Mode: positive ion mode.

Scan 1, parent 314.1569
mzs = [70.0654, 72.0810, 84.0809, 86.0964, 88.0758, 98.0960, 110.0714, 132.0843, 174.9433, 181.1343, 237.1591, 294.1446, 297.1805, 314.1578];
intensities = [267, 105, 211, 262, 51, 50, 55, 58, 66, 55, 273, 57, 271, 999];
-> Best ion formula, uncertain: C13H25NNaO6+. Another ion of the same compound would help confirm this. RT = 130 s.
Peaks:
70.0654 C4H8N+
72.0810 C4H10N+
84.0809 C5H10N+
86.0964 C5H12N+
88.0758 C4H10NO+
98.0960 C6H12N+
314.1578 C13H25NNaO6+ precursor

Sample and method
Source: Mus musculus
Acquired on: Q Exactive
Sample metadata: method: C18 reverse phase, positive mode, Q Exactive; time: necropsy; extract: methanol-water (1:1); strain: C57BL/6N; treatment: MV; latitude and longitude as deposited: 42.06 N, 87.67 W; material: stool; sleep: sleep deprivation
Dataset: ONR Primary - Stool
